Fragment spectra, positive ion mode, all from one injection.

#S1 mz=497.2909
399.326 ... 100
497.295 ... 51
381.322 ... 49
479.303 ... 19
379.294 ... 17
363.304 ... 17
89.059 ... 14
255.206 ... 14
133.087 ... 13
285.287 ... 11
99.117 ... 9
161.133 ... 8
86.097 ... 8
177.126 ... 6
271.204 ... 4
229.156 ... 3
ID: Small ions: 99.117 C7H15+, 89.059 C4H9O2+, 86.097 C5H12N+. Formula: undetermined. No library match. Retention time: 0.5 min.

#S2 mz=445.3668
429.373 ... 100
341.019 ... 76
165.090 ... 69 C10H13O2+
139.076 ... 57 C8H11O2+
417.373 ... 54 C28H49O2+ (CO lost)
445.367 ... 41 precursor
307.300 ... 21 C21H39O+
69.068 ... 20 C5H9+
427.361 ... 20
399.360 ... 19 C28H47O+ (CH2O2 lost)
151.075 ... 18 C9H11O2+
205.119 ... 16 C13H17O2+
163.111 ... 16 C11H15O+
137.059 ... 16 C8H9O2+
219.140 ... 16
71.085 ... 16 C5H11+
401.333 ... 15
95.084 ... 15 C7H11+
ID: Best ion formula, uncertain: C29H49O3+. Retention time: 0.5 min.

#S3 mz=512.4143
89.059 ... 100 C4H9O2+
133.084 ... 74 C6H13O3+
177.113 ... 46
379.338 ... 41
445.377 ... 36
417.372 ... 35
495.401 ... 33
139.079 ... 26
385.352 ... 23
403.351 ... 21
257.247 ... 20 C16H33O2+
341.006 ... 20
221.139 ... 19
57.069 ... 18 C4H9+
111.116 ... 17 C8H15+
385.336 ... 17
239.075 ... 16
239.151 ... 16
ID: Best ion formula, uncertain: C26H58NO8+. Retention time: 0.5 min.

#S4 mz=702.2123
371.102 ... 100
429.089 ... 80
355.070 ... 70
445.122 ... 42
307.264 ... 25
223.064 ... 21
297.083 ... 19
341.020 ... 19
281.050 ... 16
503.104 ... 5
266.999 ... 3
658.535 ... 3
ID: Ranked ion formulas (unconfirmed): C37H36NO13+ (score 0.15, explains 91%). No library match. Retention time: 0.5 min.

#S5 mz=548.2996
119.085 ... 100 C9H11+
263.130 ... 22
531.275 ... 16 C33H39O6+ (NH3 lost)
133.065 ... 14 C9H9O+
397.201 ... 7
307.117 ... 3
243.103 ... 3
411.186 ... 3
261.114 ... 2
411.172 ... 2
111.044 ... 2
531.436 ... 2
ID: Best ion formula, uncertain: C33H42NO6+. Retention time: 0.5 min.

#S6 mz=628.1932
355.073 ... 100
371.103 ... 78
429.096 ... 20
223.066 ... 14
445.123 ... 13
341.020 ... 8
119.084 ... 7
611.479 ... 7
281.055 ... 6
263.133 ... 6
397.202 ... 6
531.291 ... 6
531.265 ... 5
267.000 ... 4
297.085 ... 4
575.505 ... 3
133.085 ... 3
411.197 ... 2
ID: Likely siloxane background ion. Retention time: 0.5 min.

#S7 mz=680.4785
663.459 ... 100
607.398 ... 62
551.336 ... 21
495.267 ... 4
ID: Best ion formula, uncertain: C42H67NO4P+. This ion alone may not settle the call. Retention time: 0.5 min.

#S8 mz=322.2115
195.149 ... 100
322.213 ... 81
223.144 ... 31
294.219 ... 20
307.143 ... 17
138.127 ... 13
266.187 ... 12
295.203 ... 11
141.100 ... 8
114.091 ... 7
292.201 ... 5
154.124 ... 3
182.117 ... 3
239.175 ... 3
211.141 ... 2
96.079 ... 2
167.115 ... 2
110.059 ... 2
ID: Mass differences fit HCN to 295.203, CO to 294.219. Ranked ion formulas (unconfirmed): C17H28N3O3+ (score 0.37, explains 89%). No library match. Retention time: 0.5 min.

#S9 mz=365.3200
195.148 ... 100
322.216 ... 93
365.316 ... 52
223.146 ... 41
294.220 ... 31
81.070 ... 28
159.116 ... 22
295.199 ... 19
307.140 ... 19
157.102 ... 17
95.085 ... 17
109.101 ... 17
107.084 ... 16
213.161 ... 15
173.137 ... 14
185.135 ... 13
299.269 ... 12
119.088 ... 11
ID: Best ion formula, uncertain: C27H41+. This ion alone may not settle the call. Much of the strong signal is not assigned to this ion. Retention time: 0.5 min.

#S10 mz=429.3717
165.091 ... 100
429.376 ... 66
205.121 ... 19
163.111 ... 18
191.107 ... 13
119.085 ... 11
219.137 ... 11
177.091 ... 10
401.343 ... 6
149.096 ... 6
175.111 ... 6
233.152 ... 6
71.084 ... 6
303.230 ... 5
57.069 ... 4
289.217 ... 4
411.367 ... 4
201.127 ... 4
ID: Ranked ion formulas (unconfirmed): C29H49O2+ (score 0.63, explains 93%). If C29H49O2+: fragment formulas: 401.343 C27H45O2+, 303.230 C20H31O2+, 289.217 C19H29O2+, 233.152 C15H21O2+, 219.137 C14H19O2+, 205.121 C13H17O2+, 191.107 C12H15O2+, 177.091 C11H13O2+, 175.111 C12H15O+, 165.091 C10H13O2+, 163.111 C11H15O+, 149.096 C10H13O+, 119.085 C9H11+, 71.084 C5H11+, 57.069 C4H9+. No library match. Retention time: 0.5 min.

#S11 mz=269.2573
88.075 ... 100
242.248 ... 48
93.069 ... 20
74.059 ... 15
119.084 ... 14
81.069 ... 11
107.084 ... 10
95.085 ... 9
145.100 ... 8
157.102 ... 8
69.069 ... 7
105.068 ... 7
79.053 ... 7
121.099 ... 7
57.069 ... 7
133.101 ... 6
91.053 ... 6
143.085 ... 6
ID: Mass differences fit HCN to 242.248. Ranked ion formulas (unconfirmed): C16H33N2O+ (score 0.85, explains 90%). If right, neutral C16H32N2O, [M+H]+. If C16H33N2O+: assigned ions: 242.248 C15H32NO+, 145.100 C11H13+, 133.101 C10H13+, 121.099 C9H13+, 119.084 C9H11+, 107.084 C8H11+, 105.068 C8H9+, 95.085 C7H11+, 93.069 C7H9+, 91.053 C7H7+, 88.075 C4H10NO+, 81.069 C6H9+, 79.053 C6H7+, 74.059 C3H8NO+, 69.069 C5H9+, 57.069 C4H9+. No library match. Retention time: 0.5 min.

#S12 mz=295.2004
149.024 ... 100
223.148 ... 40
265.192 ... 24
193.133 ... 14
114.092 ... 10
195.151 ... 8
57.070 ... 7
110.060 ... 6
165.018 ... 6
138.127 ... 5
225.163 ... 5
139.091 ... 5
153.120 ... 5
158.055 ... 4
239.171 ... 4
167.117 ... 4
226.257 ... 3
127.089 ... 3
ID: Mass differences fit CH2O to 265.192. Small ions: 57.070 C4H9+. Formula: undetermined. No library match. Retention time: 0.5 min.

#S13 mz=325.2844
256.265 ... 100 C16H34NO+ (C3H3NO lost)
307.276 ... 86 C19H35N2O+ (H2O lost)
325.287 ... 76
139.086 ... 32 C7H11N2O+
88.075 ... 15 C4H10NO+
70.064 ... 12 C4H8N+
198.222 ... 8 C13H28N+
157.096 ... 6 C7H13N2O2+
102.090 ... 6 C5H12NO+
153.102 ... 5 C8H13N2O+
57.069 ... 4
224.238 ... 2
71.085 ... 2
238.253 ... 2
116.070 ... 2
68.048 ... 2
ID: Best ion formula, uncertain: C19H37N2O2+. Retention time: 0.5 min.

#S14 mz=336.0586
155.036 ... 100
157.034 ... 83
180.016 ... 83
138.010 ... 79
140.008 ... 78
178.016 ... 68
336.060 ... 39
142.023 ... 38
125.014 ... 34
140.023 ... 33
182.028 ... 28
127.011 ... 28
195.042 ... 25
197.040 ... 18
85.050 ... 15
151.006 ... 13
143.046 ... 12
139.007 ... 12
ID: Mass differences fit C2H8NO4P to 195.042. Ranked ion formulas (unconfirmed): C10H15N3O8P+ (score 0.23, explains 97%). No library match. Retention time: 0.5 min.

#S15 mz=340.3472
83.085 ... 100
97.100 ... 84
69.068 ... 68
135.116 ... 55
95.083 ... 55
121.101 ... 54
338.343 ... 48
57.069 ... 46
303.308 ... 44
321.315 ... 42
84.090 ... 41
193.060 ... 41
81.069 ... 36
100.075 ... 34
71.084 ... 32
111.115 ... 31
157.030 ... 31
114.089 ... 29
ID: A weak lead: FA 22:1 amide, C22H43NO, [M+H]+. The selected precursor is its M+2 isotope peak. Retention time: 0.5 min.

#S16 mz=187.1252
88.021 ... 100 C3H6NS+ (C6H13N lost)
83.085 ... 24 C6H11+
55.054 ... 16 C4H7+
46.065 ... 11 C2H8N+
129.070 ... 3
72.998 ... 3
105.049 ... 2
59.989 ... 2
ID: Likely 3-cyclohexyl-1,1-dimethylthiourea, CN(C)C(=S)NC1CCCCC1 (C9H18N2S, [M+H]+). Retention time: 0.6 min.
Structure candidates for C9H18N2S [M+H]+, most likely first: 76% 3-cyclohexyl-1,1-dimethylthiourea, CN(C)C(=S)NC1CCCCC1 | 24% none of these

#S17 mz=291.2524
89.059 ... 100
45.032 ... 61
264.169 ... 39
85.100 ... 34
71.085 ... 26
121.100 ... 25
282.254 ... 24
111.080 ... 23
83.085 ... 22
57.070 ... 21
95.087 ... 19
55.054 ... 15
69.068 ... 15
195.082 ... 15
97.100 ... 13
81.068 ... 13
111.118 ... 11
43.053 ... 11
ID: Small ions: 89.059 C4H9O2+, 85.100 C6H13+, 83.085 C6H11+, 71.085 C5H11+, 69.068 C5H9+, 57.070 C4H9+, 55.054 C4H7+, 45.032 C2H5O+, 43.053 C3H7+. Formula: undetermined. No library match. Retention time: 0.6 min.

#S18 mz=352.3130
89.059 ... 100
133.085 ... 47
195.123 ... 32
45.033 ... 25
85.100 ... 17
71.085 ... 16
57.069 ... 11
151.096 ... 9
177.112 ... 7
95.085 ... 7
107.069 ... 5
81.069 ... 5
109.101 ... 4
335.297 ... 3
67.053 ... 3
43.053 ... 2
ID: Small ions: 107.069 C4H11O3+, 89.059 C4H9O2+, 85.100 C6H13+, 71.085 C5H11+, 57.069 C4H9+, 45.033 C2H5O+. Formula: undetermined. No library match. Retention time: 0.6 min.

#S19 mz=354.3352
89.059 ... 100
133.085 ... 50
95.085 ... 39 C7H11+
83.084 ... 30 C6H11+
195.123 ... 28
71.084 ... 27 C5H11+
81.069 ... 27 C6H9+
109.099 ... 26 C8H13+
69.069 ... 25 C5H9+
85.100 ... 23 C6H13+
57.069 ... 21 C4H9+
97.099 ... 15 C7H13+
45.032 ... 15 C2H5O+
111.115 ... 12 C8H15+
67.053 ... 11 C5H7+
121.100 ... 11 C9H13+
177.112 ... 11
123.115 ... 11 C9H15+
ID: Best ion formula, uncertain: C22H44NO2+. Retention time: 0.6 min.

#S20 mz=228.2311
154.044 ... 100
95.085 ... 95 C7H11+
106.065 ... 82
60.044 ... 66 C2H6NO+
67.054 ... 57 C5H7+
118.065 ... 49
81.071 ... 47 C6H9+
228.234 ... 44
119.073 ... 40
121.095 ... 38
120.081 ... 34
109.102 ... 32 C8H13+
57.070 ... 23 C4H9+
83.088 ... 22
43.054 ... 20 C3H7+
69.069 ... 19 C5H9+
107.085 ... 18 C8H11+
93.070 ... 16 C7H9+
ID: Best ion formula, uncertain: C14H30NO+. The call may need more than this one scan. Retention time: 0.6 min.
Structure candidates for C14H29NO [M+H]+, most likely first: 17% N-dodecylacetamide, CCCCCCCCCCCCNC(C)=O | 3% Tetradecanamide, CCCCCCCCCCCCCC(N)=O | 80% none of these

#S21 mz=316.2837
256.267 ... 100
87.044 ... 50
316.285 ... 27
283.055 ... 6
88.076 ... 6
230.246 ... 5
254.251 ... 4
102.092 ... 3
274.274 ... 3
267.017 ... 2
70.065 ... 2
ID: Small ions: 88.076 C4H10NO+, 87.044 C4H7O2+. Formula: undetermined. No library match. Retention time: 0.6 min.

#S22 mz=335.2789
89.060 ... 100
45.033 ... 39 C2H5O+
133.087 ... 28
71.085 ... 17 C5H11+
85.101 ... 14 C6H13+
256.270 ... 12
57.070 ... 8 C4H9+
155.038 ... 7
156.041 ... 7
139.013 ... 7
179.021 ... 7
138.012 ... 7
180.032 ... 6
43.053 ... 6 C3H7+
195.123 ... 5 C8H19O5+
178.016 ... 5
316.290 ... 5
196.052 ... 5
ID: Best ion formula, uncertain: C18H39O5+. Retention time: 0.6 min.
Structure candidates for C18H38O5 [M+H]+, most likely first: 43% 2-[2-[2-(2-decoxyethoxy)ethoxy]ethoxy]ethanol, CCCCCCCCCCOCCOCCOCCOCCO | 57% none of these

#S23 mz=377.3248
89.060 ... 100
133.086 ... 62
195.124 ... 50
85.100 ... 13 C6H13+
257.271 ... 13
71.086 ... 10 C5H11+
57.069 ... 9 C4H9+
335.296 ... 8
151.099 ... 7
107.071 ... 7 C4H11O3+
45.033 ... 6 C2H5O+
177.112 ... 6
256.269 ... 5
81.071 ... 5 C6H9+
95.083 ... 4 C7H11+
293.205 ... 4
123.079 ... 4 C8H11O+
303.194 ... 4
ID: Likely formula C21H44O5 ([M+H]+, ion C21H45O5+). Retention time: 0.6 min.
Structure candidates for C21H44O5 [M+H]+, most likely first: 44% 2-[2-[2-(2-tridecoxyethoxy)ethoxy]ethoxy]ethanol, CCCCCCCCCCCCCOCCOCCOCCOCCO | 56% none of these

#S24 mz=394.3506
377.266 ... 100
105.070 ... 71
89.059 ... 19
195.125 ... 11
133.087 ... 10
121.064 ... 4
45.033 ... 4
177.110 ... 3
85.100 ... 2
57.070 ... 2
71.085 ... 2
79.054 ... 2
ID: Best ion formula, uncertain: C21H48NO5+. This ion alone may not settle the call. Retention time: 0.6 min.

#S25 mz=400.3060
89.060 ... 100
133.087 ... 95
239.151 ... 65
271.158 ... 23
165.090 ... 20 C10H13O2+
121.065 ... 20 C8H9O+
177.111 ... 17
85.101 ... 10 C6H13+
57.070 ... 9 C4H9+
151.096 ... 9 C6H15O4+
195.125 ... 8
209.118 ... 6
233.191 ... 6
71.085 ... 5 C5H11+
379.311 ... 5
45.033 ... 5 C2H5O+
118.079 ... 5
382.327 ... 5
ID: Likely formula C22H41NO5 ([M+H]+, ion C22H42NO5+). Retention time: 0.6 min.

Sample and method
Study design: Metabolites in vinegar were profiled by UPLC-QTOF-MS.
Preparation in this study: UPLC-QTOF-MS of vinegar, positive mode.
Sample metadata: run type: pooled QC; method: positive mode UPLC-QTOF
Title: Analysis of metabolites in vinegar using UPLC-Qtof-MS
